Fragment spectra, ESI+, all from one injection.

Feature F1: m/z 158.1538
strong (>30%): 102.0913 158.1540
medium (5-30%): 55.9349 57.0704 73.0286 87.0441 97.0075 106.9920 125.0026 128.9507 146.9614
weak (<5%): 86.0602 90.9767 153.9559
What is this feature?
Ion C9H20NO+, likely [M+H]+ of C9H19NO; structure open. It comes off at 5.2 min.

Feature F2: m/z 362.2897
strong (>30%): 67.0545 [C5H7+] 109.1012 [C8H13+] 155.1066 [C9H15O2+] 173.1173 [C9H17O3+] 187.1328 [C10H19O3+] 277.2165 [C18H29O2+ loss of CH11NO3]
medium (5-30%): 81.0701 [C6H9+] 97.1012 [C7H13+] 99.0804 [C6H11O+] 107.0856 [C8H11+] 125.0960 [C8H13O+] 149.1325 [C11H17+] 195.1377 [C12H19O2+] 203.1275 [C10H19O4+]
Annotation?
Ion C19H40NO5+, likely [M+NH4]+ of C19H36O5; structure open. Class: Fatty Acyls. It comes off at 5.1 min.

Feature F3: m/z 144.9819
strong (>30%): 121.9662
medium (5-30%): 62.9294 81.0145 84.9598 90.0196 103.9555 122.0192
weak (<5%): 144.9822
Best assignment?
Likely inorganic or metal-containing ion. It comes off at 5.3 min.

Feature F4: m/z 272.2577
strong (>30%): 254.2476 [C16H32NO+ loss of H2O] 272.2581 [C16H34NO2+ (precursor)]
medium (5-30%): 86.0601 [C4H8NO+] 100.0756 [C5H10NO+] 227.1281 255.2512
weak (<5%): 181.1223 191.1070
What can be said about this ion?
Ion C16H34NO2+, likely [M+H]+ of C16H33NO2; structure open. It comes off at 5.1 min.
Chance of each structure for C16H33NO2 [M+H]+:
- CCCCCCCCCCCCN1CCOC(O)C1 (in silico), p=0.11
- other, p=0.89

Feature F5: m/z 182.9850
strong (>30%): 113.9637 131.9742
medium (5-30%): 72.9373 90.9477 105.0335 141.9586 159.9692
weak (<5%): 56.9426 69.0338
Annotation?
Likely inorganic or metal-containing ion. It comes off at 5.6 min.

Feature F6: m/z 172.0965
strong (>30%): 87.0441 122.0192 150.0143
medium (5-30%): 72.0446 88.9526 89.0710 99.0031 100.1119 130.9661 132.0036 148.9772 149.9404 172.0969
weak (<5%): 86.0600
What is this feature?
Tentative composition C8H14NO3+. Some main peaks are unassigned, so the spectrum may be mixed. It comes off at 5.5 min.

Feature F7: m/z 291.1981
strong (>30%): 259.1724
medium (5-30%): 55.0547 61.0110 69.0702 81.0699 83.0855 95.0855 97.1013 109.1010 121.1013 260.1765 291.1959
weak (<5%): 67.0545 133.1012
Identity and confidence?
Neutral losses: CH4O to 259.1724. Small ions: 97.1013 C7H13+, 83.0855 C6H11+, 81.0699 C6H9+, 69.0702 C5H9+, 55.0547 C4H7+. Formula candidates: C15H31O3S+ (95% of fragment height). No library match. It comes off at 5.6 min.

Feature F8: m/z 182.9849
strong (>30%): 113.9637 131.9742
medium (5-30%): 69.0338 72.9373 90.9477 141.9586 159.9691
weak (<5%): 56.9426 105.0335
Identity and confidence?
Likely inorganic or metal-containing ion. It comes off at 5.2 min.

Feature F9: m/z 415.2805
strong (>30%): 119.0855 [C9H11+] 415.2835 [C24H40NaO4+ (precursor)]
medium (5-30%): 355.2647 [C24H35O2+ loss of H5NaO2] 357.2780
weak (<5%): 67.0546 [C5H7+] 81.0700 [C6H9+] 95.0856 [C7H11+] 107.0859 [C8H11+] 121.1016 [C9H13+] 133.1016 [C10H13+] 135.1176 [C10H15+] 161.1332 [C12H17+] 201.1636 [C15H21+] 356.2686
Which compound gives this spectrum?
Tentatively Deoxycholic acid, CC(CCC(=O)O)C1CCC2C3CCC4CC(O)CCC4(C)C3CC(O)C12C (C24H40O4, [M+Na]+). It comes off at 5.7 min.
Chance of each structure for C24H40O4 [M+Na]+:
- Deoxycholic acid, CC(CCC(=O)O)C1CCC2C3CCC4CC(O)CCC4(C)C3CC(O)C12C, p=0.63
- other, p=0.37

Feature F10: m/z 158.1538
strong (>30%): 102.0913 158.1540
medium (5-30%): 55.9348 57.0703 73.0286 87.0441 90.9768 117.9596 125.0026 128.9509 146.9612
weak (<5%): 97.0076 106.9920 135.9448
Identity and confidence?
Ion C9H20NO+, likely [M+H]+ of C9H19NO; structure open. It comes off at 5.6 min.

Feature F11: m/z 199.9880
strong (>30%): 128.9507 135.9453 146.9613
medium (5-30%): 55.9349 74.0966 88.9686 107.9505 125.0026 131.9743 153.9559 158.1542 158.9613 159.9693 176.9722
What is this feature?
Likely inorganic or metal-containing ion. It comes off at 5.2 min.

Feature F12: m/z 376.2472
strong (>30%): 252.1227 [C13H18NO4+]
medium (5-30%): 69.0702 [C5H9+] 81.0701 [C6H9+] 95.0854 [C7H11+] 121.1008 [C9H13+] 135.1163 [C10H15+] 161.1327 [C12H17+] 175.1484 [C13H19+] 177.9371 308.1855 [C17H26NO4+ loss of C5H8] 357.2786 358.2810 376.2479 [C22H34NO4+ (precursor)]
weak (<5%): 134.0756
Identity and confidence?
Ion formula C22H34NO4+; adduct and structure open. This scan alone may not settle the call. It comes off at 5.7 min.

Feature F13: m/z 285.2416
strong (>30%): 55.0547 [C4H7+] 67.0546 [C5H7+] 69.0702 [C5H9+] 81.0700 [C6H9+] 83.0856 [C6H11+] 95.0855 [C7H11+] 97.1011 [C7H13+] 109.1012 [C8H13+] 121.1012 [C9H13+] 133.1012 [C10H13+] 135.1167 [C10H15+] 161.1324 217.1953 [C16H25+ loss of CH8O3] 235.2057 [C16H27O+ loss of CH6O2]
What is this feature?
Ion formula C17H33O3+; adduct and structure open. Class: Fatty Acyls. It comes off at 5.3 min.

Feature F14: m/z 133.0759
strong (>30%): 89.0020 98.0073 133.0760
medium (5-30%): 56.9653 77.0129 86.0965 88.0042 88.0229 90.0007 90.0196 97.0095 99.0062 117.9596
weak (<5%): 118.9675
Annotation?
Tentative composition C8H9N2+. Another ion of the same compound would help confirm this. Some main peaks are unassigned, so the spectrum may be mixed. It comes off at 5.7 min.

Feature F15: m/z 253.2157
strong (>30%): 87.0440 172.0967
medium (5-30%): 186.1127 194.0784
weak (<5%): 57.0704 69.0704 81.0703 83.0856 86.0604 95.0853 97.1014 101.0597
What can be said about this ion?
Ion formula C16H29O2+; adduct and structure open. This scan alone may not settle the call. Some main peaks are unassigned, so the spectrum may be mixed. It comes off at 5.4 min.

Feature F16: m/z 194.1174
strong (>30%): 135.0440 [C8H7O2+ loss of C3H9N] 194.1175 [C11H16NO2+ (precursor)]
medium (5-30%): 58.0656 [C3H8N+]
weak (<5%): 107.0493 [C7H7O+ loss of C4H9NO] 111.9682 136.0470
Annotation?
Tentatively (4-carboxyphenyl)methyl-trimethylazanium, C[N+](C)(C)Cc1ccc(C(=O)O)cc1 (C11H16NO2, [M]+). It comes off at 5.3 min.
Chance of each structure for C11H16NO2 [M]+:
- (4-carboxyphenyl)methyl-trimethylazanium, C[N+](C)(C)Cc1ccc(C(=O)O)cc1, p=0.58
- (3-carboxyphenyl)methyl-trimethylazanium, C[N+](C)(C)Cc1cccc(C(=O)O)c1, p=0.06
- other, p=0.36

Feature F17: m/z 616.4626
strong (>30%): 59.0496 [C3H7O+] 117.0910 [C6H13O2+]
medium (5-30%): 57.0340 [C3H5O+] 115.0754 [C6H11O2+] 175.1327 [C9H19O3+]
weak (<5%): 233.1752
What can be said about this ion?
[M+NH4]+ of C30H62O11, probably PPG (10), CC(O)COC(C)COC(C)COC(C)COC(C)COC(C)COC(C)COC(C)COC(C)COC(C)CO. Class: Organooxygen compounds. It comes off at 5.2 min.
Chance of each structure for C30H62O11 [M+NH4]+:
- PPG (10), CC(O)COC(C)COC(C)COC(C)COC(C)COC(C)COC(C)COC(C)COC(C)COC(C)CO, p=0.81
- CC(O)COC(C)COC(C)COC(C)COC(C)COCC(C)OCC(C)OCC(C)OCC(C)OCC(C)O, p=0.06
- other, p=0.13

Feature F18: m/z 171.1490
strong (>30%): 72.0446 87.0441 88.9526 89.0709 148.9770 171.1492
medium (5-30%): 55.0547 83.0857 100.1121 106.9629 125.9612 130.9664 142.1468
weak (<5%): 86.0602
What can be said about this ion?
Ion C9H19N2O+, likely [M+H]+ of C9H18N2O; structure open. Some main peaks are unassigned, so the spectrum may be mixed. It comes off at 5.6 min.

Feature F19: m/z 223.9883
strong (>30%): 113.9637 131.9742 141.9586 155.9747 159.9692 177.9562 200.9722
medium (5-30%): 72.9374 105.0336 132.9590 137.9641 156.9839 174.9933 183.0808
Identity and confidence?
Likely inorganic or metal-containing ion. It comes off at 5.3 min.

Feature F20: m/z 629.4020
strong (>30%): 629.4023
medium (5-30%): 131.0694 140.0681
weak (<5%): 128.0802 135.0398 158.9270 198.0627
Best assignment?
Ion formula C35H58NaO8+; adduct and structure open. Another ion of the same compound would help confirm this. It comes off at 5.3 min.

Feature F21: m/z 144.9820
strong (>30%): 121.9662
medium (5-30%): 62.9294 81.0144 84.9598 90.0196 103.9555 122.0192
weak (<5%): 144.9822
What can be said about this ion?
Likely inorganic or metal-containing ion. It comes off at 5.7 min.

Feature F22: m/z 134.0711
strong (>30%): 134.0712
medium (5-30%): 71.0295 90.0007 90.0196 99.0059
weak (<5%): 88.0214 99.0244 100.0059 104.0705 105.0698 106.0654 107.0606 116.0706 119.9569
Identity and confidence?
Neutral losses: HCN to 107.0606. Small ions: 107.0606 C6H7N2+, 106.0654 C7H8N+, 105.0698 C8H9+. No confident formula. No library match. It comes off at 5.2 min.

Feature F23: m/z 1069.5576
strong (>30%): 85.0285 [C4H5O2+] 127.0389 [C6H7O3+] 141.0182 [C6H5O4+] 145.0495 [C6H9O4+] 423.3617 [C30H47O+]
medium (5-30%): 71.0495 [C4H7O+] 95.0855 [C7H11+] 109.1012 [C8H13+] 177.1638 [C13H21+] 189.1633 [C14H21+] 201.1637 [C15H21+] 203.1792 [C15H23+] 217.1950 [C16H25+] 405.3520 [C30H45+]
Best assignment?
Likely Soyasaponin bg, CC1=C(O)C(=O)CC(OC2CC(C)(C)CC3C4=CCC5C6(C)CCC(OC7OC(C(=O)O)C(O)C(O)C7OC7OC(CO)C(O)C(O)C7OC7OC(C)C(O)C(O)C7O)C(C)(CO)C6CCC5(C)C4(C)CCC23C)O1 or a close isomer (C54H84O21, [M+H]+). It comes off at 5.4 min.
Chance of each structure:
- Soyasaponin bg, CC1=C(O)C(=O)CC(OC2CC(C)(C)CC3C4=CCC5C6(C)CCC(OC7OC(C(=O)O)C(O)C(O)C7OC7OC(CO)C(O)C(O)C7OC7OC(C)C(O)C(O)C7O)C(C)(CO)C6CCC5(C)C4(C)CCC23C)O1 as [M+H]+, p=0.21
- Primulic acid, CC1OC(OC2C(OC3CCC4(C)C(CCC5(C)C4CC=C4C6CC(C)(C)CCC6(CO)C(O)CC45C)C3(C)C)OC(C(=O)O)C(OC3OC(COC4OC(CO)C(O)C(O)C4O)C(O)C(O)C3O)C2O)C(O)C(O)C1O as [M+H-2H2O]+, p=0.03
- other, p=0.76

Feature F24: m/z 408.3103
strong (>30%): 337.2522 [C24H33O+ loss of H9NO3] 355.2632 [C24H35O2+ loss of 2 H2O + NH3] 373.2737 [C24H37O3+ loss of H2O + NH3]
medium (5-30%): 159.1168 [C12H15+] 213.1636 [C16H21+] 319.2416 [C24H31+ loss of H11NO4] 356.2668 408.3098 [C24H42NO4+ (precursor)]
weak (<5%): 107.0856 121.1011 145.1012 243.2104 [C18H27+] 338.2560 374.2773
What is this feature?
Tentatively 7alpha-hydroxy-3-oxo-5beta-cholan-24-oate, CC(CCC(=O)O)C1CCC2C3C(O)CC4CC(=O)CCC4(C)C3CCC12C or a related isomer (C24H38O4, [M+NH4]+). Class: Steroids and steroid derivatives. It comes off at 5.8 min.
Chance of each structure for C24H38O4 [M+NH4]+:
- Apocholic acid, CC(CCC(=O)O)C1CCC2=C3CCC4CC(O)CCC4(C)C3CC(O)C21C, p=0.30
- 7alpha-hydroxy-3-oxo-5beta-cholan-24-oate, CC(CCC(=O)O)C1CCC2C3C(O)CC4CC(=O)CCC4(C)C3CCC12C, p=0.12
- other, p=0.58

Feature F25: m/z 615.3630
strong (>30%): 146.0601 [C9H8NO+] 162.0550 [C9H8NO2+] 190.0498 [C10H8NO3+] 208.0604 [C10H10NO4+] 355.2635 [C24H35O2+]
weak (<5%): 140.0679 209.0641
Identity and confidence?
Tentative composition C34H51N2O8+. Class: Steroids and steroid derivatives. It comes off at 5.6 min.

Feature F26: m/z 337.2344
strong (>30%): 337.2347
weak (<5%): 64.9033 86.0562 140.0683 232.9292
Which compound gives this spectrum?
Ion formula C18H34NaO4+; adduct and structure open. Another ion of the same compound would help confirm this. It comes off at 5.4 min.

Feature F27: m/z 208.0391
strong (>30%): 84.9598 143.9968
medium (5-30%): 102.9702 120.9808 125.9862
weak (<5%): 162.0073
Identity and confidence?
Likely calcium adduct ion: CaC7H10N3O2+. It comes off at 5.5 min.

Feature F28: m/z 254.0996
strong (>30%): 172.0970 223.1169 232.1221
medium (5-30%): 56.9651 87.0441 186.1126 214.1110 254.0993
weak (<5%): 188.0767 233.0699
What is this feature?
Tentative composition C10H17NNaO5+. This scan alone may not settle the call. Some main peaks are unassigned, so the spectrum may be mixed. It comes off at 5.5 min.

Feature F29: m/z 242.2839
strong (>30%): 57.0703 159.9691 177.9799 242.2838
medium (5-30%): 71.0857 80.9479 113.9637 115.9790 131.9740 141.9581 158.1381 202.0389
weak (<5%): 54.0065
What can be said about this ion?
Ion formula C16H36N+; adduct and structure open. It comes off at 5.7 min.

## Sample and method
Sample origin: Mus musculus
MS platform: Q Exactive
Preparation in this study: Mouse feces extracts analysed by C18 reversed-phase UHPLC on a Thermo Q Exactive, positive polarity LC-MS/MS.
Run details: genotype: ob/ob leptin-deficient; medium: normal chow diet; material: feces
Project: SEED - Fpr1
